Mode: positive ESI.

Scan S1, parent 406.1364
major, >50% at m/z 223.0636 [C14H9NO2+•].
moderate, 10-50% at m/z 404.2848, 300.0465, 299.0573, 297.0838, 225.0402 [C13H7NO3+•], 224.0647, 167.0585 [C8H9NO3+•].
minor, <10% at m/z 390.2613, 390.1151, 373.1051, 371.1071, 327.2598, 301.0522, 284.9976, 281.0517, 226.0540, 217.1864.
Assignment: Tentative composition C22H20N3O5+. This scan alone may not settle the call. Retention 2.8 min.

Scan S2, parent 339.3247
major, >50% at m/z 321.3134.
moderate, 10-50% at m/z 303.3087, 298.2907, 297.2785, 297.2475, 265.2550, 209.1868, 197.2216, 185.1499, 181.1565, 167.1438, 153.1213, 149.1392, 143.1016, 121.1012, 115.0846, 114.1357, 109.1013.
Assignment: A weak lead: FA 22:1, C22H42O2, [M+H]+. Much of the strong signal is not assigned to this ion. Retention 3.1 min.

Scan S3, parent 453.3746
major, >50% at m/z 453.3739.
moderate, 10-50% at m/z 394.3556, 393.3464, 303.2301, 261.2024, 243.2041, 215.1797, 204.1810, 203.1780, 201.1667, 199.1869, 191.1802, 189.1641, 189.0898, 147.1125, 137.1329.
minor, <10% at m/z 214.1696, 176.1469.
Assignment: Tentative composition C31H49O2+. This scan alone may not settle the call. Retention 3.8 min.

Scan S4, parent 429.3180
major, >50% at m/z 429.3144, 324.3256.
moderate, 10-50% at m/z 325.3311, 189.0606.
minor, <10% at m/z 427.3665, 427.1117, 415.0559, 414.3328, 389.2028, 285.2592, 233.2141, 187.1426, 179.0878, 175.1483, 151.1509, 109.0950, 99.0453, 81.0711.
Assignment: Small ions: 81.0711 C6H9+. Retention 2.9 min.

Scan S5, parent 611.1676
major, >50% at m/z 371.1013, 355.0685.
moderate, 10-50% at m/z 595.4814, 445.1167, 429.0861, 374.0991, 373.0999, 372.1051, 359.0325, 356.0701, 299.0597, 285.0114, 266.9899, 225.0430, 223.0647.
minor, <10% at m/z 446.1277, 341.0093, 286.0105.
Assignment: Likely siloxane background ion. This scan alone may not settle the call. Retention 3.3 min.

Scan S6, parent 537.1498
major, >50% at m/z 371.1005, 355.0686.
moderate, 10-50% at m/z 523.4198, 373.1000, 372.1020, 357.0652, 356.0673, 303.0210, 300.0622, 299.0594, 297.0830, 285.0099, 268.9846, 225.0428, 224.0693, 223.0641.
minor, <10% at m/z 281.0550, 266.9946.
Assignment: Likely siloxane background ion. Retention 3.1 min.

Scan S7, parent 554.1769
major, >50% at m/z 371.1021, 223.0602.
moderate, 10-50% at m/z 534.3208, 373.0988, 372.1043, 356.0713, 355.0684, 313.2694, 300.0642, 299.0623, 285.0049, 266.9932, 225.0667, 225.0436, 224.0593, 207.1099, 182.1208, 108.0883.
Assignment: Likely siloxane background ion. This scan alone may not settle the call. Retention 3.1 min.

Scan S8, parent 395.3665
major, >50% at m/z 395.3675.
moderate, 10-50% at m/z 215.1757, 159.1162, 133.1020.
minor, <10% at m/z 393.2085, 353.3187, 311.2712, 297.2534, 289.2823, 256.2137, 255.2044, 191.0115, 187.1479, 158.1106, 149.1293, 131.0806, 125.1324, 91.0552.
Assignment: Tentative composition C29H47+. Retention 3.6 min.

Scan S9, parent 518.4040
major, >50% at m/z 483.3675 [C28H51O6+ loss of H2O + NH3], 313.2750 [C19H37O3+], 245.1363 [C12H21O5+], 227.1262 [C12H19O4+].
moderate, 10-50% at m/z 515.3859, 499.3634, 484.3719, 315.2705, 314.2777, 280.1942, 246.1389, 209.0465, 206.1258, 195.1145, 189.1104, 171.0967, 161.0928, 95.0881.
Assignment: Tentative composition C28H56NO7+. Retention 3.2 min.

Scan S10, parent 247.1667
major, >50% at m/z 247.1676 [C12H19N6+ precursor], 124.0866 [C6H10N3+].
moderate, 10-50% at m/z 125.0894.
minor, <10% at m/z 229.1025, 206.1370, 167.0281, 165.1105, 160.9916, 149.0771, 111.0936, 107.9626.
Assignment: Tentative composition C12H19N6+. This scan alone may not settle the call. Retention 4.0 min.

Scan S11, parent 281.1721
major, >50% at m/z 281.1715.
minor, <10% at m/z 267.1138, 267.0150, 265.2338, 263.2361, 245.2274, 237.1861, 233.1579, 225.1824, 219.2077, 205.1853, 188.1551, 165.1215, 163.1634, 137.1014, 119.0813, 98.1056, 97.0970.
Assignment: The ion is C14H26NaO4+. This ion alone may not settle the call. Retention 2.8 min.

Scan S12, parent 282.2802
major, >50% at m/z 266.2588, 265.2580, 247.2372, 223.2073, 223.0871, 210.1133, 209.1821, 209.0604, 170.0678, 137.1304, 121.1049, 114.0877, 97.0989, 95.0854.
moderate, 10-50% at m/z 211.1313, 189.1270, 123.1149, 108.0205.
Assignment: Neutral losses: C3H9N to 223.2073. Small ions: 95.0854 C7H11+. Retention 3.1 min.

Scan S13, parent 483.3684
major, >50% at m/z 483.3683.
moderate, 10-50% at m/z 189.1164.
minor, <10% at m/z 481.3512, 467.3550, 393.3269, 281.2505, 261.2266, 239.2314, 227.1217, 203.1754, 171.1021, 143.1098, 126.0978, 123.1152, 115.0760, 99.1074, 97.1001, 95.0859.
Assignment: Tentative composition C28H51O6+. Possibly formed in the source. Retention 3.2 min.

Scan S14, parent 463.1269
major, >50% at m/z 299.0595, 297.0790, 225.0404, 223.0612.
moderate, 10-50% at m/z 372.1080, 371.0979, 355.0720, 301.0637, 300.0630, 298.0827, 285.0073, 281.0480, 251.0438, 224.0641, 207.0335, 101.0684.
minor, <10% at m/z 444.3390, 266.9987.
Assignment: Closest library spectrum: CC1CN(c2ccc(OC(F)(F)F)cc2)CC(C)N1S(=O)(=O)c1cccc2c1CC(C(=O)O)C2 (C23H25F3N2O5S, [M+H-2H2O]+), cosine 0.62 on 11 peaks; too weak to name it. Retention 2.9 min.

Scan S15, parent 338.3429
major, >50% at m/z 338.3405 [C22H44NO+ precursor], 256.2618 [C16H34NO+ loss of C6H10].
minor, <10% at m/z 336.3086, 336.2690, 295.1966, 295.1323, 279.1547, 257.2779, 239.2546, 226.1729, 123.1207.
Assignment: Likely formula C22H43NO ([M+H]+, ion C22H44NO+). This scan alone may not settle the call. Retention 3.4 min.

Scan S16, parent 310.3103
major, >50% at m/z 310.3108 [C20H40NO+ precursor].
moderate, 10-50% at m/z 293.2853 [C20H37O+ loss of NH3], 275.2719 [C20H35+ loss of H2O + NH3].
minor, <10% at m/z 294.2857, 276.2696 [C19H34N+ loss of CH6O], 219.2091, 184.1662, 179.1803 [C13H23+], 137.1325 [C10H17+], 128.1095, 123.1127, 111.1153, 111.0813 [C7H11O+], 100.0767 [C5H10NO+], 97.0993, 97.0683, 95.0862 [C7H11+], 93.0688 [C7H9+].
Assignment: Likely the lipid FA 20:1 amide (C20H39NO, [M+H]+). Retention 3.3 min.

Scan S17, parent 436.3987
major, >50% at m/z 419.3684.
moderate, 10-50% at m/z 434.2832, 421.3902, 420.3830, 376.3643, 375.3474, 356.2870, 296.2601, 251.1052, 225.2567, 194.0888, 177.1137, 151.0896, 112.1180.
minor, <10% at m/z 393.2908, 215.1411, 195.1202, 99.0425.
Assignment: Likely formula C24H50O5 ([M+NH4]+, ion C24H54NO5+). Retention 3.3 min.

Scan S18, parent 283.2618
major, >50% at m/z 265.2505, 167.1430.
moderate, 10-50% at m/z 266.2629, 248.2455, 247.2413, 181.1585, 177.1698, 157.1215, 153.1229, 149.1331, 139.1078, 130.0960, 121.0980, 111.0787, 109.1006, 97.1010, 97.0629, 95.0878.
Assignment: The ion is C18H35O2+. Retention 2.8 min.

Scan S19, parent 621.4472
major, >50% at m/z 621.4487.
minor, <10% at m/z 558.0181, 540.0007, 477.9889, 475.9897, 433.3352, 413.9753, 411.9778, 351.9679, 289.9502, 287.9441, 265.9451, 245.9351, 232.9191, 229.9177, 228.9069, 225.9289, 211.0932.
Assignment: Tentative composition C38H62NaO5+. This ion alone may not settle the call. Retention 3.9 min.

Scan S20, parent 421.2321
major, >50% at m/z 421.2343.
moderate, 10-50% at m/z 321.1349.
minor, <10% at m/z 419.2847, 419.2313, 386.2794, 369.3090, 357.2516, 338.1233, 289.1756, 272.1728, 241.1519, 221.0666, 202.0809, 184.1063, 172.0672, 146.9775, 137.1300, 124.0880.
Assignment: Tentative composition C18H39NaO7P+. This scan alone may not settle the call. Retention 2.8 min.

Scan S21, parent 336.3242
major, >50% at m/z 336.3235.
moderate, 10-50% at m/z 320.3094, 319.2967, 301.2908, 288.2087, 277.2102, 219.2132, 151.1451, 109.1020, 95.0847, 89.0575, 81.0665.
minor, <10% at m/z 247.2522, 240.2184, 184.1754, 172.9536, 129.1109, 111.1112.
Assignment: Tentative composition C22H42NO+. This scan alone may not settle the call. Retention 2.9 min.

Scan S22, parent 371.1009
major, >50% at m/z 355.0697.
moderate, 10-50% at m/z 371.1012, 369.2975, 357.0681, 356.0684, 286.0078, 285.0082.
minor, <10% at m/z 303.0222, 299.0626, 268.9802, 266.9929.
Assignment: Likely siloxane background ion. Retention 3.1 min.

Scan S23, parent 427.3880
major, >50% at m/z 324.3237 [C21H42NO+].
moderate, 10-50% at m/z 427.3857 [C25H51N2O3+ precursor], 325.3259.
Assignment: [M+H]+ of C25H50N2O3; a weak lead is carboxymethyl-dimethyl-[3-(octadecanoylamino)propyl]azanium, CCCCCCCCCCCCCCCCCC(=O)NCCC[N+](C)(C)CC(=O)[O-] or something close to it. Retention 2.9 min.
Ranked candidates for C25H50N2O3 [M+H]+: carboxymethyl-dimethyl-[3-(octadecanoylamino)propyl]azanium, CCCCCCCCCCCCCCCCCC(=O)NCCC[N+](C)(C)CC(=O)[O-], p=69%; CC(C)CCCCCCCCCCCCCCC(=O)NCCC[N+](C)(C)CC(=O)[O-], p=6%; not listed, p=25%

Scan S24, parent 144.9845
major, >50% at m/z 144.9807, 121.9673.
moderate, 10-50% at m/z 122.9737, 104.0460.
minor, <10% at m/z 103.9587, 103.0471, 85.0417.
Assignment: Likely inorganic or metal-containing ion. This scan alone may not settle the call. Retention 3.9 min.

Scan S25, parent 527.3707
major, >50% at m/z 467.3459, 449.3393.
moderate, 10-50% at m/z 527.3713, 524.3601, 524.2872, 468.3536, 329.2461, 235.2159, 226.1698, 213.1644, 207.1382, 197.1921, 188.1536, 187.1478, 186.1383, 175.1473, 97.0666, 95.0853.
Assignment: Tentative composition C33H51O5+. This scan alone may not settle the call. Much of the strong signal is not assigned to this ion. Retention 3.2 min.

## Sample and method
Acquired on: maXis
This injection: run type: blank
Study: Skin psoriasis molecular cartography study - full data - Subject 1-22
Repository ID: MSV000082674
